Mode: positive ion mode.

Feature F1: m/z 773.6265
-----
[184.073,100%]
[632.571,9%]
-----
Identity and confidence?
Probably PC O-36:2, C44H86NO7P, as [M+H]+. What was isolated is the M+1 isotope of that ion. Estimated probability 0.90.

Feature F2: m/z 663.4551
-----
[439.201,10%]
[495.266,96%] "C30H40O4P+"
[551.330,100%] "C34H48O4P+"
[607.392,47%] "C38H56O4P+ (loss of C4H8)"
[663.453,12%] "precursor"
-----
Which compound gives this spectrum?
[M+H]+ of C42H63O4P, probably Tris(2,4-di-tert-butylphenyl)phosphate, CC(C)(C)c1ccc(OP(=O)(Oc2ccc(C(C)(C)C)cc2C(C)(C)C)Oc2ccc(C(C)(C)C)cc2C(C)(C)C)c(C(C)(C)C)c1. Class: Organic phosphoric acids and derivatives. Estimated probability 0.80.
Chance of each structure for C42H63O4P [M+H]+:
Tris(2,4-di-tert-butylphenyl)phosphate, CC(C)(C)c1ccc(OP(=O)(Oc2ccc(C(C)(C)C)cc2C(C)(C)C)Oc2ccc(C(C)(C)C)cc2C(C)(C)C)c(C(C)(C)C)c1 80%
tris(3,5-ditert-butylphenyl) phosphate, CC(C)(C)c1cc(OP(=O)(Oc2cc(C(C)(C)C)cc(C(C)(C)C)c2)Oc2cc(C(C)(C)C)cc(C(C)(C)C)c2)cc(C(C)(C)C)c1 4%
none of these 16%

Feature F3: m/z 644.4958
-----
[89.060,94%] "C4H9O2+"
[133.086,100%] "C6H13O3+"
[135.852,13%]
[177.112,49%] "C8H17O4+"
[459.276,18%]
[541.847,15%]
-----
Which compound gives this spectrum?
Ion C32H70NO11+, likely [M+NH4]+ of C32H66O11; structure open. Class: Organooxygen compounds. Estimated probability 0.88.
Chance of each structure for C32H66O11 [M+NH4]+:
CCCCCCCCCCCCOCCOCCOCCOCCOCCOCCOCCOCCOCCOCCO 37%
CC(C)CC(C)CC(CC(C)C)OCCOCCOCCOCCOCCOCCOCCOCCOCCOCCO 6%
CCCCCCCCCCC(C)OCCOCCOCCOCCOCCOCCOCCOCCOCCOCCO (in silico) 4%
none of these 53%

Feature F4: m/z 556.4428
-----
[87.044,9%] "C4H7O2+"
[87.919,8%]
[88.034,8%]
[89.060,89%] "C4H9O2+"
[133.086,100%] "C6H13O3+"
[177.112,43%] "C8H17O4+"
[212.928,8%]
[228.797,9%]
[322.689,10%]
[342.266,9%]
[371.228,67%] "C16H35O9+"
[443.022,9%]
-----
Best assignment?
[M+NH4]+ of C28H58O9; probably Octaethylene glycol monododecyl ether, CCCCCCCCCCCCOCCOCCOCCOCCOCCOCCOCCOCCO or a near isomer. Class: Organooxygen compounds. Estimated probability 0.74.
Chance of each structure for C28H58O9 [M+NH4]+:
Octaethylene glycol monododecyl ether, CCCCCCCCCCCCOCCOCCOCCOCCOCCOCCOCCOCCO 74%
none of these 26%

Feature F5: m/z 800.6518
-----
[184.073,100%] "C5H15NO4P+"
-----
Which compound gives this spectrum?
Probably PC O-38:2, C46H90NO7P, as [M+H]+. Estimated probability 0.89.

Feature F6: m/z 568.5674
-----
[87.912,10%]
[157.878,9%]
[219.023,10%]
[284.295,53%] "C18H38NO+"
[362.130,12%]
[369.705,11%]
[484.816,11%]
[550.555,37%] "C36H72NO2+ (loss of H2O)"
[568.565,100%] "precursor"
-----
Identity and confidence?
A weak lead: Cer 36:0;O2, C36H73NO3, [M+H]+. Estimated probability 0.56.

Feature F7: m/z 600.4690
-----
[68.895,8%]
[80.974,10%]
[89.060,69%] "C4H9O2+"
[92.111,8%]
[128.885,8%]
[133.086,100%] "C6H13O3+"
[137.053,8%]
[177.112,34%] "C8H17O4+"
[223.268,9%]
[229.164,9%]
[289.219,9%]
[383.313,12%]
[386.836,11%]
[404.846,47%]
[415.254,19%] "C18H39O10+"
[445.202,12%]
[549.737,11%]
-----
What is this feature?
[M+NH4]+ of C30H62O10; probably Polidocanol, CCCCCCCCCCCCOCCOCCOCCOCCOCCOCCOCCOCCOCCO or a near isomer. Class: Organooxygen compounds. Estimated probability 0.84.
Chance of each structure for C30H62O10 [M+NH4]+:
Polidocanol, CCCCCCCCCCCCOCCOCCOCCOCCOCCOCCOCCOCCOCCO 84%
none of these 16%

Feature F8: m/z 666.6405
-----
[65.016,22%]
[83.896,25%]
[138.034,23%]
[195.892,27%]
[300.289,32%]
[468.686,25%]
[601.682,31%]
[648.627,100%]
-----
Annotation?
Probably Cer 42:1;O3, C42H83NO4, as [M+H]+.

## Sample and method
Species: Homo sapiens
Acquired on: Thermo Q Exactive Orbitrap
Genotype: wild type control
Material: prostate cancer cells
Extract: butanol-methanol 1:1
Strain: 22Rv1
This injection: condition: 22rv1_CTL; chromatography: Reversed phase; Acquity CSH C18 (100 x 2.1mm, 1.7um)
Data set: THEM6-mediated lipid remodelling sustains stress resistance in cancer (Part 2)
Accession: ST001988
